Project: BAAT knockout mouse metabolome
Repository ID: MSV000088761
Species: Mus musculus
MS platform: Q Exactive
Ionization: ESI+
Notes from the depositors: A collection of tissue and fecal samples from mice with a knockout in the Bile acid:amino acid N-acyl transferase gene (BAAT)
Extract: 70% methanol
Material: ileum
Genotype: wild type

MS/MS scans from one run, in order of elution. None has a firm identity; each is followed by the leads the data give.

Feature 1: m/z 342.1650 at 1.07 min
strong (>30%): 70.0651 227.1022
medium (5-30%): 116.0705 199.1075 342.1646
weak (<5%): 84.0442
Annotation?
Likely Pro-Glu-Pro, O=C(O)CCC(NC(=O)C1CCCN1)C(=O)N1CCCC1C(=O)O or a close isomer (C15H23N3O6, [M+H]+). Likely class: Polypeptides.
Annotated peaks: 342.1646 precursor; 227.1022 C10H15N2O4+ loss of C5H9NO2; 199.1075 C9H15N2O3+ loss of C6H9NO3; 116.0705 C5H10NO2+; 84.0442 C4H6NO+; 70.0651 C4H8N+
Ranked candidates for C15H23N3O6 [M+H]+: Pro-Glu-Pro, O=C(O)CCC(NC(=O)C1CCCN1)C(=O)N1CCCC1C(=O)O (73%); none of these (27%)

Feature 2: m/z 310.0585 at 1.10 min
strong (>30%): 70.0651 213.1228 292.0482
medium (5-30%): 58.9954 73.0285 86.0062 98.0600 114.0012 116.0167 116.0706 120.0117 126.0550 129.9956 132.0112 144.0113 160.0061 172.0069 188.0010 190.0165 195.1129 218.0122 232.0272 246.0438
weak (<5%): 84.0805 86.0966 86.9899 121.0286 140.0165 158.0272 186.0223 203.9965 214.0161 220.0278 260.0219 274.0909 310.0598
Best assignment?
Ion C10H16NO8S+, likely [M+H]+ of C10H15NO8S; structure open. A better scan would help confirm this.
Annotated peaks: 310.0598 precursor; 292.0482 C10H14NO7S+ loss of H2O; 232.0272 C8H10NO5S+ loss of C2H6O3; 220.0278 C7H10NO5S+ loss of C3H6O3; 218.0122 C7H8NO5S+ loss of C3H8O3; 190.0165 C6H8NO4S+ loss of C4H8O4; 188.0010 C6H6NO4S+ loss of C4H10O4; 186.0223 C7H8NO3S+ loss of C3H8O5; 172.0069 C6H6NO3S+ loss of C4H10O5; 160.0061 C5H6NO3S+ loss of C5H10O5; 144.0113 C5H6NO2S+ loss of C5H10O6; 132.0112 C4H6NO2S+ loss of C6H10O6; 129.9956 C4H4NO2S+ loss of C6H12O6; 126.0550 C6H8NO2+ loss of C4H8O6S; 121.0286 C7H5O2+ loss of C3H11NO6S; 120.0117 C3H6NO2S+ loss of C7H10O6; 116.0706 C5H10NO2+ loss of C5H6O6S; 116.0167 C4H6NOS+ loss of C6H10O7; 114.0012 C4H4NOS+ loss of C6H12O7; 98.0600 C5H8NO+; 86.0966 C5H12N+; 86.0062 C3H4NS+; 73.0285 C3H5O2+; 70.0651 C4H8N+; 58.9954 C2H3S+

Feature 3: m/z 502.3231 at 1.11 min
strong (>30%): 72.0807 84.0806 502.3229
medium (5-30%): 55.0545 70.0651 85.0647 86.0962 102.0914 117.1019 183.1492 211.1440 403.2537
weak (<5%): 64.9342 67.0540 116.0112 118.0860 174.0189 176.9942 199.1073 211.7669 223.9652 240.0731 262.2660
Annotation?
Tentative composition C23H44N5O7+. This spectrum alone may not be enough to confirm it.
Annotated peaks: 502.3229 precursor; 403.2537 C18H35N4O6+ loss of C5H9NO; 240.0731 C8H10N5O4+; 211.1440 C11H19N2O2+; 199.1073 C9H15N2O3+; 183.1492 C10H19N2O+; 118.0860 C5H12NO2+; 117.1019 C5H13N2O+; 102.0914 C5H12NO+; 86.0962 C5H12N+; 85.0647 C5H9O+; 84.0806 C5H10N+; 72.0807 C4H10N+; 70.0651 C4H8N+; 67.0540 C5H7+; 55.0545 C4H7+
